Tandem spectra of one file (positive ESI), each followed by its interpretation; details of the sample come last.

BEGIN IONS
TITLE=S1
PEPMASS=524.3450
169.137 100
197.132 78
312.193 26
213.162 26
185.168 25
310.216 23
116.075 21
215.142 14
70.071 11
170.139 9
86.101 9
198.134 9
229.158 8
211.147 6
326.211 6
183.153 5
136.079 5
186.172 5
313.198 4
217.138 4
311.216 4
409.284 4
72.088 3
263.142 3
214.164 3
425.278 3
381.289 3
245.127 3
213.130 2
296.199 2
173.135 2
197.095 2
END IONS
Ion C26H46N5O6+, likely [M+H]+ of C26H45N5O6; structure open. Class: Polypeptides. Confidence 0.99. It comes off at 3.3 min.
Fragment ions: m/z 312.193 C15H26N3O4+; m/z 229.158 C16H21O+; m/z 213.162 C16H21+; m/z 211.147 C16H19+; m/z 197.132 C15H17+
Candidates for C26H45N5O6 [M+H]+, with the chance of each: CC(C)CC(NC(=O)C(N)C(C)C)C(=O)N1CCCC1C(=O)NC(C(=O)N1CCCC1C(=O)O)C(C)C (45%); CCC(C)C(NC(=O)C(N)C(C)C)C(=O)N1CCCC1C(=O)NC(C(=O)N1CCCC1C(=O)O)C(C)C (in silico) (5%); something else (50%)

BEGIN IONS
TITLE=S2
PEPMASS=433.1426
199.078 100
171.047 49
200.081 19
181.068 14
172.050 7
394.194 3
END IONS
[M+H]+ of C21H24N2O6S, probably CCOc1ccc2ccccc2c1C(=O)NC(C(=O)O)C1NC(C(=O)O)C(C)(C)S1. Confidence 0.70. It comes off at 4.1 min.
Fragment ions: m/z 199.078 C10H15O2S+; m/z 181.068 C10H13OS+; m/z 171.047 C8H11O2S+
Candidates for C21H24N2O6S [M+H]+, with the chance of each: CCOc1ccc2ccccc2c1C(=O)NC(C(=O)O)C1NC(C(=O)O)C(C)(C)S1 (70%); something else (30%)

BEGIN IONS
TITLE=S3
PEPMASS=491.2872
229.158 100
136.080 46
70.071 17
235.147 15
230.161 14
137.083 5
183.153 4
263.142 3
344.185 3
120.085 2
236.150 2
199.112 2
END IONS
Tentative composition C25H39N4O6+. This scan alone may not settle the call. Confidence 0.76. It comes off at 3.3 min.
Fragment ions: m/z 235.147 C18H19+

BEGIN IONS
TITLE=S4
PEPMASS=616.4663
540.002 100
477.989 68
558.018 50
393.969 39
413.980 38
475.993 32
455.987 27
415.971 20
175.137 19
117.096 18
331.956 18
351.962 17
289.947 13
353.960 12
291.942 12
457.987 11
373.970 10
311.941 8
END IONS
Tentative composition C30H66NO11+. This scan alone may not settle the call. Much of the strong signal is not assigned to this ion. It comes off at 4.9 min.

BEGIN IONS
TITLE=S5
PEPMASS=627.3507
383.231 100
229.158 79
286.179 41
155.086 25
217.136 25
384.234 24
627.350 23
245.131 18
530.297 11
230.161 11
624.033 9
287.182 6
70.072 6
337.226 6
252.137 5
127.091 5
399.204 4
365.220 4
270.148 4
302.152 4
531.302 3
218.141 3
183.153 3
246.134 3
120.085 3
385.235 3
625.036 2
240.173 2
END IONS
Likely Isoleucine, L-prolyl-phenylalanyl-prolylglycyl-prolyl-, CCC(C)C(NC(=O)C1CCCN1C(=O)CNC(=O)C1CCCN1C(=O)C(Cc1ccccc1)NC(=O)C1CCCN1)C(=O)O or a close isomer (C32H46N6O7, [M+H]+). Class: Polypeptides. Confidence 0.71. It comes off at 3.5 min.
Fragment ions: m/z 627.350 C32H47N6O7+ precursor; m/z 530.297 C27H40N5O6+ (C5H7NO lost); m/z 399.204 C21H27N4O4+; m/z 270.148 C17H20NO2+; m/z 245.131 C19H17+; m/z 155.086 C12H11+
Candidates for C32H46N6O7 [M+H]+, with the chance of each: Isoleucine, L-prolyl-phenylalanyl-prolylglycyl-prolyl-, CCC(C)C(NC(=O)C1CCCN1C(=O)CNC(=O)C1CCCN1C(=O)C(Cc1ccccc1)NC(=O)C1CCCN1)C(=O)O (71%); CC(C)CC(NC(=O)C1CCCN1C(=O)CNC(=O)C1CCCN1C(=O)C(Cc1ccccc1)NC(=O)C1CCCN1)C(=O)O (in silico) (3%); something else (26%)

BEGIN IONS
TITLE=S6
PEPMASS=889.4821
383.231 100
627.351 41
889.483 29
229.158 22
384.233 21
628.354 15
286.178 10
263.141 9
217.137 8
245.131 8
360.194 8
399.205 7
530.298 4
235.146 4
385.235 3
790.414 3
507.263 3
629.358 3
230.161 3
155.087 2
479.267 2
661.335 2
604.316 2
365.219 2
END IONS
Tentatively CCC(C)C(NC(=O)C1CCCN1C(=O)CNC(=O)C1CCCN1C(=O)C(Cc1ccccc1)NC(=O)C1CCCN1C(=O)C(Cc1ccc(O)cc1)NC(=O)C(N)C(C)C)C(=O)O or a related isomer (C46H64N8O10, [M+H]+). Class: Carboxylic acids and derivatives. Confidence 0.51. It comes off at 3.8 min.
Fragment ions: m/z 889.483 C46H65N8O10+ precursor; m/z 235.146 C18H19+; m/z 229.158 C16H21O+
Candidates for C46H64N8O10 [M+H]+, with the chance of each: CCC(C)C(NC(=O)C1CCCN1C(=O)CNC(=O)C1CCCN1C(=O)C(Cc1ccccc1)NC(=O)C1CCCN1C(=O)C(Cc1ccc(O)cc1)NC(=O)C(N)C(C)C)C(=O)O (38%); something else (62%)

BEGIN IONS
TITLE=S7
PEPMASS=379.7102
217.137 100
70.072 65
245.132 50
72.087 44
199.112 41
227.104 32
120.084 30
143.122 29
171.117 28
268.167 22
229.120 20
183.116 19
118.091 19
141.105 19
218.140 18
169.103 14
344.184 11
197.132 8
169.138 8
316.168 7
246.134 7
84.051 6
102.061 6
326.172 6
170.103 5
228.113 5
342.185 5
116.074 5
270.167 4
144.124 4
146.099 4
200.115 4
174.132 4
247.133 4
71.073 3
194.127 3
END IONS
Not annotated. It comes off at 3.5 min.

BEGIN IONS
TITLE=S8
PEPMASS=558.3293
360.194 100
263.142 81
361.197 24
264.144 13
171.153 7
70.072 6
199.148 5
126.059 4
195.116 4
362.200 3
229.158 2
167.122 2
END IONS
Likely CC(C)C(N)C(=O)NC(C(=O)N1CCCC1C(=O)N1CCCC1C(=O)NC(Cc1ccccc1)C(=O)O)C(C)C or a close isomer (C29H43N5O6, [M+H]+). Class: Polypeptides. Confidence 0.78. It comes off at 3.4 min.
Fragment ions: m/z 360.194 C19H26N3O4+; m/z 199.148 C15H19+
Candidates for C29H43N5O6 [M+H]+, with the chance of each: CC(C)C(N)C(=O)NC(C(=O)N1CCCC1C(=O)N1CCCC1C(=O)NC(Cc1ccccc1)C(=O)O)C(C)C (78%); something else (22%)

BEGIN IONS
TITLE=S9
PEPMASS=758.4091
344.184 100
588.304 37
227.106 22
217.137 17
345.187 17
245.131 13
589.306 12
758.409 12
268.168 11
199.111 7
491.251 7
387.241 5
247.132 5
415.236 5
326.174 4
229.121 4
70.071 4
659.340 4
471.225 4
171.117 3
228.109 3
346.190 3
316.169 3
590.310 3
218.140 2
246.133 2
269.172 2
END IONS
Ion C37H56N7O10+, likely [M+H]+ of C37H55N7O10; structure open. Class: Carboxylic acids and derivatives. Confidence 0.88. It comes off at 3.5 min.
Fragment ions: m/z 758.409 C37H56N7O10+ precursor; m/z 245.131 C14H17N2O2+
Candidates for C37H55N7O10 [M+H]+, with the chance of each: CC(NC(=O)C(N)C(C)C)C(=O)N1CCCC1C(=O)NC(Cc1ccccc1)C(=O)N1CCCC1C(=O)NC(CCC(=O)O)C(=O)NC(C(=O)O)C(C)C (in silico) (22%); something else (78%)

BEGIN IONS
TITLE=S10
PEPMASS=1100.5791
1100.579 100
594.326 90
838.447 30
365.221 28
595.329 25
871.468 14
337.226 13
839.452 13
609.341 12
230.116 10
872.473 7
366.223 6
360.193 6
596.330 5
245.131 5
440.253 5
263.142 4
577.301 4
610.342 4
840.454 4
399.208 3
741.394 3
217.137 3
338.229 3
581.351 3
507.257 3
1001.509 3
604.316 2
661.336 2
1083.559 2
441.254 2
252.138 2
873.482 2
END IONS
The ion is C55H78N11O13+. Class: Carboxylic acids and derivatives. Confidence 0.98. It comes off at 3.6 min.
Fragment ions: m/z 1100.579 C55H78N11O13+ precursor; m/z 263.142 C19H19O+

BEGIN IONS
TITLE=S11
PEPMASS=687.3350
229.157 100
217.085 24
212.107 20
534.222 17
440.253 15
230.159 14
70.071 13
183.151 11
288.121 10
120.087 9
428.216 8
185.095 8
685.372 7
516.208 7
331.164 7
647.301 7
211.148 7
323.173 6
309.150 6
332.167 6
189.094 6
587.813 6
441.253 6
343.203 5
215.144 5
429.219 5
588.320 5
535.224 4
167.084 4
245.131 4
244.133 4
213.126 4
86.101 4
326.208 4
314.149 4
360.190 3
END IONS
No confident match or formula. It comes off at 3.7 min.

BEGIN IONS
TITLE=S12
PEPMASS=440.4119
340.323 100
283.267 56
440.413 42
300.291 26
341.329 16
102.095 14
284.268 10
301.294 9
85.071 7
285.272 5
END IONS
Ion C27H54NO3+, likely [M+H]+ of C27H53NO3; structure open. Class: Fatty Acyls. This scan alone may not settle the call. Confidence 0.90. It comes off at 5.9 min.
Fragment ions: m/z 440.413 C27H54NO3+ precursor; m/z 340.323 C21H42NO2+; m/z 300.291 C18H38NO2+
Candidates for C27H53NO3 [M+H]+, with the chance of each: CCCCCCCCCCCCCCCC(=O)OCCN1C(C)(C)CC(O)CC1(C)C (in silico) (19%); something else (81%)

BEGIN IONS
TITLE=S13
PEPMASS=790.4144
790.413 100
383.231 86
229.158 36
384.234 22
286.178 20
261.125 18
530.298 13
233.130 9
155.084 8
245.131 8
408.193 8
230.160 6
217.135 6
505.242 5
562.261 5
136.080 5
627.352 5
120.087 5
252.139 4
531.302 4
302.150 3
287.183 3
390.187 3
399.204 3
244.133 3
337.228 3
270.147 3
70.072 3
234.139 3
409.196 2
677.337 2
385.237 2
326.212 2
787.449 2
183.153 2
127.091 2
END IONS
Likely CCC(C)C(NC(=O)C1CCCN1C(=O)CNC(=O)C1CCCN1C(=O)C(Cc1ccccc1)NC(=O)C1CCCN1C(=O)C(N)Cc1ccc(O)cc1)C(=O)O or a close isomer (C41H55N7O9, [M+H]+). Confidence 0.71. It comes off at 3.7 min.
Fragment ions: m/z 790.413 C41H56N7O9+ precursor; m/z 562.261 C25H36N7O8+; m/z 261.125 C14H17N2O3+; m/z 252.139 C17H18NO+; m/z 245.131 C14H17N2O2+; m/z 233.130 C13H17N2O2+; m/z 229.158 C16H21O+; m/z 217.135 C13H17N2O+
Candidates for C41H55N7O9 [M+H]+, with the chance of each: CCC(C)C(NC(=O)C1CCCN1C(=O)CNC(=O)C1CCCN1C(=O)C(Cc1ccccc1)NC(=O)C1CCCN1C(=O)C(N)Cc1ccc(O)cc1)C(=O)O (71%); something else (29%)

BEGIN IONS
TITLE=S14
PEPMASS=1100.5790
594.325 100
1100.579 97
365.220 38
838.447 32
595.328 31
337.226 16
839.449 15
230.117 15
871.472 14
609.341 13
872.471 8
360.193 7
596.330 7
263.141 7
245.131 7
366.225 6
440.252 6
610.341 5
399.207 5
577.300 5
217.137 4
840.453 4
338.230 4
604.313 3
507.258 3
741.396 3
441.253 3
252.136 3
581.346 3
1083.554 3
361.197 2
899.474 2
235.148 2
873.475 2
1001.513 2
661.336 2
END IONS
The ion is C55H78N11O13+. Class: Carboxylic acids and derivatives. Confidence 0.98. It comes off at 3.7 min.
Fragment ions: m/z 1100.579 C55H78N11O13+ precursor; m/z 263.141 C14H19N2O3+

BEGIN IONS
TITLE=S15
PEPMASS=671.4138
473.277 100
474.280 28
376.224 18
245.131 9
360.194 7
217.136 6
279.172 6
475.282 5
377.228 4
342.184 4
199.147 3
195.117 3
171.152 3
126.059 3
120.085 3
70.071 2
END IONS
Tentatively CC(C)CC(NC(=O)C(Cc1ccccc1)NC(=O)C1CCCN1C(=O)C1CCCN1C(=O)C(NC(=O)C(N)C(C)C)C(C)C)C(=O)O or a related isomer (C35H54N6O7, [M+H]+). Class: Polypeptides. Confidence 0.58. It comes off at 3.8 min.
Fragment ions: m/z 473.277 C25H37N4O5+; m/z 376.224 C20H30N3O4+; m/z 245.131 C19H17+
Candidates for C35H54N6O7 [M+H]+, with the chance of each: CC(C)CC(NC(=O)C(Cc1ccccc1)NC(=O)C1CCCN1C(=O)C1CCCN1C(=O)C(NC(=O)C(N)C(C)C)C(C)C)C(=O)O (58%); CCC(C)C(NC(=O)C(Cc1ccccc1)NC(=O)C1CCCN1C(=O)C1CCCN1C(=O)C(NC(=O)C(N)C(C)C)C(C)C)C(=O)O (in silico) (5%); something else (37%)

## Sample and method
Organism or sample type: Staphylococcus aureus
MS platform: maXis
Preparation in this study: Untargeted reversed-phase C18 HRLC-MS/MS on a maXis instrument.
Study design: Untargeted metabolomics of Staphylococcus aureus grown in cation-adjusted Mueller-Hinton broth (CA-MHB) as part of an antimicrobial resistance metabolomics project.
Medium: CA-MHB
Method: RP-C18 untargeted HRLC-MS/MS, maXis
Title: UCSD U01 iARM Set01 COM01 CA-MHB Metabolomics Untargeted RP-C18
Tags: UCSD U01
MassIVE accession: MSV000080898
